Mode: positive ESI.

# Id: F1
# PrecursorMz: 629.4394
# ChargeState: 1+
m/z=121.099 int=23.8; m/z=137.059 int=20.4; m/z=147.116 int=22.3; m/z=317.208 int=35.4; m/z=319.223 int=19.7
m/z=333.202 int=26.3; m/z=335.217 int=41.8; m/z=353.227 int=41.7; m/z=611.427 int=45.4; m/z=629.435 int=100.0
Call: Tentative composition C38H61O7+. RT 828 s.

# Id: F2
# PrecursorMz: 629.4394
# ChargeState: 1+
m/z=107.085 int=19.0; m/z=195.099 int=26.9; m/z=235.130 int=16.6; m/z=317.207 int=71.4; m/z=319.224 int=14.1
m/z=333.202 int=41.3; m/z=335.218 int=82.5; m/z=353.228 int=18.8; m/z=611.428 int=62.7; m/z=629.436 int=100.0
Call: Mass differences fit H2O to 611.428. Low-mass fragments fit 107.085 C8H11+. RT 823 s.

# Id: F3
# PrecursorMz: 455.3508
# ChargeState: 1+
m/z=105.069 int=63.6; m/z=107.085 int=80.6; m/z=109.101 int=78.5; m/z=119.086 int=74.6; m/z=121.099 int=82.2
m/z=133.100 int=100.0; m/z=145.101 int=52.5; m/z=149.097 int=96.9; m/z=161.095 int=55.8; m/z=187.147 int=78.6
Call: C30H47O3+; most likely C30H46O3 as [M+H]+. No structure assigned. RT 831 s.

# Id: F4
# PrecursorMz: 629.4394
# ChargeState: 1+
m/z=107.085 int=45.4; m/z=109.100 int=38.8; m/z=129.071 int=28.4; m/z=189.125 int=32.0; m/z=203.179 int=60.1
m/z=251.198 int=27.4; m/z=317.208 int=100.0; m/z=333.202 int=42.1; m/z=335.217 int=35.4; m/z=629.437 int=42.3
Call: Low-mass fragments fit 107.085 C8H11+. RT 833 s.

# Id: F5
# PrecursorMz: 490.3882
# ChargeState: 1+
m/z=107.085 int=89.8 label=C8H11+; m/z=109.101 int=49.8 label=C8H13+; m/z=111.081 int=23.3; m/z=119.084 int=71.6 label=C9H11+; m/z=121.100 int=100.0
m/z=123.115 int=20.6 label=C9H15+; m/z=128.060 int=20.4; m/z=133.101 int=24.6; m/z=134.108 int=21.6 label=C10H14+•; m/z=307.201 int=20.0
Call: Tentative composition C30H52NO4+. RT 841 s.

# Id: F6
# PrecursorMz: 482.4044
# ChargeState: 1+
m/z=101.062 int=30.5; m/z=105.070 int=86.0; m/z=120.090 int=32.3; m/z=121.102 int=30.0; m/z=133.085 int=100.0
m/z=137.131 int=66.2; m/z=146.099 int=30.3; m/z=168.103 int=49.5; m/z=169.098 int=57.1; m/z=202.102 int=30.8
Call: Low-mass fragments fit 105.070 C8H9+. RT 845 s.

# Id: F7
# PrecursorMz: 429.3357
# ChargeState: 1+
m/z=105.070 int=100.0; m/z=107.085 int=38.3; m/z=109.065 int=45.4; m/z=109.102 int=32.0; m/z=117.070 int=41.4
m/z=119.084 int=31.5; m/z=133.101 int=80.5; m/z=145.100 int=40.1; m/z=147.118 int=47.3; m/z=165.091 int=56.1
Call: Ion formula C28H45O3+; adduct and structure open. RT 847 s.

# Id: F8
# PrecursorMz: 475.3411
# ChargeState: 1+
m/z=107.085 int=13.5 label=C8H11+; m/z=109.065 int=7.7 label=C7H9O+; m/z=109.102 int=7.1 label=C8H13+; m/z=119.085 int=8.8 label=C9H11+; m/z=121.100 int=9.5
m/z=133.100 int=6.7; m/z=135.116 int=13.4 label=C10H15+; m/z=137.059 int=12.0 label=C8H9O2+; m/z=145.099 int=7.6; m/z=197.116 int=100.0 label=C11H17O3+
Call: Tentative composition C29H47O5+. RT 836 s.

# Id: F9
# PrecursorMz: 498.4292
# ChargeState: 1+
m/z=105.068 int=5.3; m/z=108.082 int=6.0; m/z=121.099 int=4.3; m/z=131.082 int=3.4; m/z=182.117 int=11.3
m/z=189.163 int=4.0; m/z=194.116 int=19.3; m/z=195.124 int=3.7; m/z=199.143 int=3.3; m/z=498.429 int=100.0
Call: Not annotated. RT 831 s.

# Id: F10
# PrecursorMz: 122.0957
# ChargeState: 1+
m/z=106.065 int=100.0 label=C7H8N+ (CH4 lost); m/z=107.071 int=24.4; m/z=120.079 int=45.9; m/z=122.096 int=5.8 label=C8H12N+ precursor
Call: Tentatively N,N-Dimethylaniline, CN(C)c1ccccc1 (C8H11N, [M+H]+). Likely class: Pyridines and derivatives. RT 839 s.
Candidates for C8H11N [M+H]+, with the chance of each: N,N-Dimethylaniline, CN(C)c1ccccc1 (0.58); 2,4,6-Trimethylpyridine, Cc1cc(C)nc(C)c1 (0.05); none of these (0.37)

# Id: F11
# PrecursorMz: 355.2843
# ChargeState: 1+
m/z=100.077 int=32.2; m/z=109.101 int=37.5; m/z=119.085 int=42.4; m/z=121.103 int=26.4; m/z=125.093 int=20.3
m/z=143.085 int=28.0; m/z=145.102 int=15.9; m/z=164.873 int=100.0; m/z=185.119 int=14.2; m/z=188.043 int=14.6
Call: Tentative composition C21H39O4+. A better scan would help confirm this. Much of the strong signal is not assigned to this ion. RT 832 s.

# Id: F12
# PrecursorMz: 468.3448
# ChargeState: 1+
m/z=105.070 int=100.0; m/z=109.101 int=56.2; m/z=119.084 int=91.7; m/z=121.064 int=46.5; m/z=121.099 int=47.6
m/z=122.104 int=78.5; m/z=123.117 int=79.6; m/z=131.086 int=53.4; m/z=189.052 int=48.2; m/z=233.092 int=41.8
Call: Low-mass fragments fit 123.117 C9H15+, 121.064 C8H9O+, 109.101 C8H13+. RT 822 s.

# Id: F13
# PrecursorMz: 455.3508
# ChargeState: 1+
m/z=105.069 int=98.8 label=C8H9+; m/z=107.085 int=100.0 label=C8H11+; m/z=109.101 int=58.6 label=C8H13+; m/z=119.084 int=64.5 label=C9H11+; m/z=121.100 int=76.0
m/z=125.096 int=83.6 label=C8H13O+; m/z=137.058 int=42.6 label=C8H9O2+; m/z=145.101 int=54.7 label=C11H13+; m/z=147.116 int=68.4 label=C11H15+; m/z=161.134 int=45.5
Call: C30H47O3+; most likely C30H46O3 as [M+H]+. No structure assigned. RT 835 s.

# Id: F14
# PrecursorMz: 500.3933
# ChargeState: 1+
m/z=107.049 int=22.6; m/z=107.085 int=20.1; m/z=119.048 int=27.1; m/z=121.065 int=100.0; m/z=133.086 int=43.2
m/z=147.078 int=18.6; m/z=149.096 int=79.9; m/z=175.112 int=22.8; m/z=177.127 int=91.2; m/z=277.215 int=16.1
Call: Low-mass fragments fit 149.096 C10H13O+, 121.065 C8H9O+, 107.085 C8H11+, 107.049 C7H7O+. RT 839 s.

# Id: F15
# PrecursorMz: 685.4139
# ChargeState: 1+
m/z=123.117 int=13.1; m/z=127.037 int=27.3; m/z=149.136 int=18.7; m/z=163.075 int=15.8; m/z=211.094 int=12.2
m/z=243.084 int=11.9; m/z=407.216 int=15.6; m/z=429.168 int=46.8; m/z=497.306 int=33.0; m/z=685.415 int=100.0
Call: Low-mass fragments fit 123.117 C9H15+. RT 843 s.

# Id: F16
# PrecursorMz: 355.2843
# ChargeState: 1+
m/z=105.067 int=14.6; m/z=107.085 int=34.7 label=C8H11+; m/z=109.101 int=100.0 label=C8H13+; m/z=119.086 int=35.8 label=C9H11+; m/z=121.100 int=22.9
m/z=123.118 int=27.8; m/z=133.100 int=28.4; m/z=147.116 int=16.5 label=C11H15+; m/z=164.872 int=20.5; m/z=175.145 int=10.9
Call: Tentative composition C21H39O4+. RT 829 s.

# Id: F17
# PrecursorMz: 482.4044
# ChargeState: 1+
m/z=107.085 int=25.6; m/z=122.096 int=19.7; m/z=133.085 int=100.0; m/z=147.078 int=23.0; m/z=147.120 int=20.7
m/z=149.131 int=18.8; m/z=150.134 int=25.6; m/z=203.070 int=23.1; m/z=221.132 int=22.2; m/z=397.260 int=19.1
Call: Low-mass fragments fit 133.085 C6H13O3+, 122.096 C8H12N+, 107.085 C8H11+. RT 847 s.

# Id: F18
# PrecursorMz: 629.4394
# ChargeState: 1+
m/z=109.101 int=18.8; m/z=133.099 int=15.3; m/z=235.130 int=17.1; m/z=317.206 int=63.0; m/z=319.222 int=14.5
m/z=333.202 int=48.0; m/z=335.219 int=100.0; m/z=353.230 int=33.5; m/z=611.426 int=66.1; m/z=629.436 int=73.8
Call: Ranked ion formulas (unconfirmed): C36H62NaO7+, score 0.27. Mass differences fit H2O to 611.426. Low-mass fragments fit 109.101 C8H13+. RT 821 s.

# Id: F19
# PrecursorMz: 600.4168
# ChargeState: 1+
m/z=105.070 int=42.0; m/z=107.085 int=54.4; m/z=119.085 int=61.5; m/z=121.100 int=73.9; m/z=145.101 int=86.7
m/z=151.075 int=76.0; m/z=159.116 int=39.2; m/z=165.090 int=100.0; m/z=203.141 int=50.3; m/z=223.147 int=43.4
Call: Low-mass fragments fit 159.116 C12H15+, 151.075 C9H11O2+, 119.085 C9H11+, 107.085 C8H11+, 105.070 C8H9+. RT 842 s.

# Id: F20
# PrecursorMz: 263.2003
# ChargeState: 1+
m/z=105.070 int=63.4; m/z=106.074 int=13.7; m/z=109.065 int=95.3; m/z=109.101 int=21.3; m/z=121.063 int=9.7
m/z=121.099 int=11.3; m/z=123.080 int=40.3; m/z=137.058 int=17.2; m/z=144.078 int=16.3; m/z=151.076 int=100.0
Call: Low-mass fragments fit 123.080 C8H11O+, 109.101 C8H13+, 105.070 C8H9+. RT 828 s.

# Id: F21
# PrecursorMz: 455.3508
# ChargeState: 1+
m/z=105.070 int=33.9 label=C8H9+; m/z=107.085 int=100.0 label=C8H11+; m/z=109.065 int=24.9 label=C7H9O+; m/z=109.101 int=66.4 label=C8H13+; m/z=117.069 int=23.2 label=C9H9+
m/z=119.084 int=42.7 label=C9H11+; m/z=135.118 int=26.6; m/z=145.101 int=30.7 label=C11H13+; m/z=161.131 int=29.4 label=C12H17+; m/z=201.164 int=25.1
Call: C30H47O3+; most likely C30H46O3 as [M+H]+. No structure assigned. RT 834 s.

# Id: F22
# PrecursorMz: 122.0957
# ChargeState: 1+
m/z=104.048 int=4.4; m/z=105.056 int=2.2; m/z=106.065 int=100.0 label=C7H8N+ (CH4 lost); m/z=107.070 int=9.1; m/z=120.079 int=14.2
m/z=122.094 int=4.0 label=C8H12N+ precursor
Call: C8H12N+; most likely C8H11N as [M+H]+. No structure assigned. A better scan would help confirm this. RT 839 s.
Candidates for C8H11N [M+H]+, with the chance of each: N,N-Dimethylaniline, CN(C)c1ccccc1 (0.29); none of these (0.71)

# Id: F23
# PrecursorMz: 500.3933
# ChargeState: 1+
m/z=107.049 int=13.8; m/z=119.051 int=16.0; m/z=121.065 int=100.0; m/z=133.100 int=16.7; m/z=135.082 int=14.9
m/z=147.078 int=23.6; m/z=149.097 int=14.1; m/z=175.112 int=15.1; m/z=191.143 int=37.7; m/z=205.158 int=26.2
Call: Low-mass fragments fit 107.049 C7H7O+. RT 842 s.

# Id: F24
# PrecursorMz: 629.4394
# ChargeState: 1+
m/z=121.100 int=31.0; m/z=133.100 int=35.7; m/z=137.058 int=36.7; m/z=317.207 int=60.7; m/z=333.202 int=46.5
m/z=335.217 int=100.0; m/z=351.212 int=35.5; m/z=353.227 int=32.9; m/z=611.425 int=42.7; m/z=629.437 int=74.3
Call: Unknown. RT 824 s.

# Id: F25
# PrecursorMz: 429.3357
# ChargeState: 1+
m/z=107.085 int=44.1 label=C8H11+; m/z=109.101 int=39.4 label=C8H13+; m/z=119.085 int=43.2 label=C9H11+; m/z=121.102 int=25.3; m/z=131.085 int=31.7 label=C10H11+
m/z=133.101 int=25.9; m/z=145.101 int=38.2 label=C11H13+; m/z=171.116 int=36.6 label=C13H15+; m/z=261.185 int=27.6; m/z=303.231 int=100.0 label=C20H31O2+
Call: Tentative composition C28H45O3+. RT 822 s.

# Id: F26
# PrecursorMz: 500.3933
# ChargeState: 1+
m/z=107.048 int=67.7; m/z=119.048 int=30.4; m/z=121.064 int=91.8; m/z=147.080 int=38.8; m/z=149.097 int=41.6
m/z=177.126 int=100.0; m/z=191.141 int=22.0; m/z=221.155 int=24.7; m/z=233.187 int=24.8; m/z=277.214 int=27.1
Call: Low-mass fragments fit 121.064 C8H9O+. RT 839 s.

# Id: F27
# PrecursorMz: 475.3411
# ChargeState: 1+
m/z=105.069 int=11.7 label=C8H9+; m/z=107.085 int=17.8 label=C8H11+; m/z=109.101 int=8.5 label=C8H13+; m/z=121.100 int=15.2; m/z=133.100 int=6.5
m/z=137.060 int=14.5 label=C8H9O2+; m/z=145.029 int=12.9; m/z=145.101 int=6.7 label=C11H13+; m/z=161.095 int=6.2 label=C11H13O+; m/z=197.117 int=100.0 label=C11H17O3+
Call: Tentative composition C29H47O5+. RT 837 s.

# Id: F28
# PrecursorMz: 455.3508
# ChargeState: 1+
m/z=105.070 int=58.6 label=C8H9+; m/z=107.085 int=100.0 label=C8H11+; m/z=109.065 int=36.9 label=C7H9O+; m/z=121.100 int=64.9; m/z=131.084 int=52.5 label=C10H11+
m/z=133.101 int=82.7; m/z=135.029 int=38.6; m/z=135.115 int=72.5 label=C10H15+; m/z=147.116 int=34.2 label=C11H15+; m/z=159.116 int=56.2 label=C12H15+
Call: C30H47O3+; most likely C30H46O3 as [M+H]+. No structure assigned. RT 837 s.

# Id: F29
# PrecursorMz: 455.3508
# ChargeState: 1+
m/z=105.070 int=97.9 label=C8H9+; m/z=107.085 int=100.0 label=C8H11+; m/z=109.101 int=84.6 label=C8H13+; m/z=119.084 int=85.6 label=C9H11+; m/z=121.100 int=45.3
m/z=133.101 int=44.5; m/z=135.117 int=72.0 label=C10H15+; m/z=145.100 int=61.4 label=C11H13+; m/z=157.100 int=37.9 label=C12H13+; m/z=163.110 int=55.1 label=C11H15O+
Call: C30H47O3+; most likely C30H46O3 as [M+H]+. No structure assigned. RT 832 s.

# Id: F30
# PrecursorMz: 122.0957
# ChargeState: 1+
m/z=106.064 int=100.0 label=C7H8N+ (CH4 lost); m/z=107.074 int=3.5; m/z=120.079 int=21.2; m/z=122.098 int=9.7
Call: Tentatively N,N-Dimethylaniline, CN(C)c1ccccc1 (C8H11N, [M+H]+). Likely class: Pyridines and derivatives. RT 847 s.
Candidates for C8H11N [M+H]+, with the chance of each: N,N-Dimethylaniline, CN(C)c1ccccc1 (0.57); 2,4,6-Trimethylpyridine, Cc1cc(C)nc(C)c1 (0.05); none of these (0.38)

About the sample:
Source: Oldenlandia diffusa
Instrument: 6545 Q-TOF LC/MS
Preparation in this study: 50% ethanol extract; LC-Q-TOF (Agilent 6545), positive ion mode, data-dependent acquisition.
Material: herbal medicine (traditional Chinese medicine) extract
Extract: 50% ethanol
Project: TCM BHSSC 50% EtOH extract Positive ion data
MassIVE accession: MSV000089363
